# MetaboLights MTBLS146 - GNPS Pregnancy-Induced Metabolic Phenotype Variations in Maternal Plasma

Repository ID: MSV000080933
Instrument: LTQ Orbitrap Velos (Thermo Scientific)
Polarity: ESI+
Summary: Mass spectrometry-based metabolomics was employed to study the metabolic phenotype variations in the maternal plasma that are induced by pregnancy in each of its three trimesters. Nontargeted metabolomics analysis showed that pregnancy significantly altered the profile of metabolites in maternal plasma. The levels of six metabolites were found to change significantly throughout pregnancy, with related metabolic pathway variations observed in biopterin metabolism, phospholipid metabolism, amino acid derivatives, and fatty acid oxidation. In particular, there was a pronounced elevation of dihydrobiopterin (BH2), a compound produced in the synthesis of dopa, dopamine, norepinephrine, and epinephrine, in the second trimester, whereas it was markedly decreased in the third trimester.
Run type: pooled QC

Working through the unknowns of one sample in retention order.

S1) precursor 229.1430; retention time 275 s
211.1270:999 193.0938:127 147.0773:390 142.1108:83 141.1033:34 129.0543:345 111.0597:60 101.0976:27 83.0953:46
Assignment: Ion formula probably C12H21O4+. This scan alone may not settle the call. Some main peaks are unassigned, so the spectrum may be mixed.

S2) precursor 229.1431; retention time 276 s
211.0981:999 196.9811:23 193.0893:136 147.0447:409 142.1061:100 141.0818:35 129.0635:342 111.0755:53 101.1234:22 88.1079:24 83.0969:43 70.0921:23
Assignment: Ion formula probably C12H21O4+. This scan alone may not settle the call. Some main peaks are unassigned, so the spectrum may be mixed.

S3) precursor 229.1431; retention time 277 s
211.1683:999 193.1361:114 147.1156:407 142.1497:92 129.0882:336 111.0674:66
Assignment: Ion formula probably C12H21O4+. This scan alone may not settle the call. Some main peaks are unassigned, so the spectrum may be mixed.

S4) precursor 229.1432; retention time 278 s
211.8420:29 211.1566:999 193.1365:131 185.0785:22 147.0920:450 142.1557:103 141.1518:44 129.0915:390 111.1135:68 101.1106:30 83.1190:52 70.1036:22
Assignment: Ion formula probably C12H21O4+. This scan alone may not settle the call. Some main peaks are unassigned, so the spectrum may be mixed.

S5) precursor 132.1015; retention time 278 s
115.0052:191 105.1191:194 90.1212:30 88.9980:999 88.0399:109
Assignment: Ion formula probably C6H14NO2+. This scan alone may not settle the call. Some main peaks are unassigned, so the spectrum may be mixed.

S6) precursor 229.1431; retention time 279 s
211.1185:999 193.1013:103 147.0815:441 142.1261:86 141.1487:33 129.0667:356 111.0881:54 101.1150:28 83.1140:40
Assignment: Ion formula probably C12H21O4+. This scan alone may not settle the call. Some main peaks are unassigned, so the spectrum may be mixed.

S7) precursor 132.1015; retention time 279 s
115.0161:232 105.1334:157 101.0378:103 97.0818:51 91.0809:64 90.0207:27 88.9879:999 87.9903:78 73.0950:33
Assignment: Ion formula probably C6H14NO2+. Some main peaks are unassigned, so the spectrum may be mixed.

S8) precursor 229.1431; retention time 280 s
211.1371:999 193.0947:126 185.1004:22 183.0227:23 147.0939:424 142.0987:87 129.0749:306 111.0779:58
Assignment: Ion formula probably C12H21O4+. This scan alone may not settle the call. Some main peaks are unassigned, so the spectrum may be mixed.
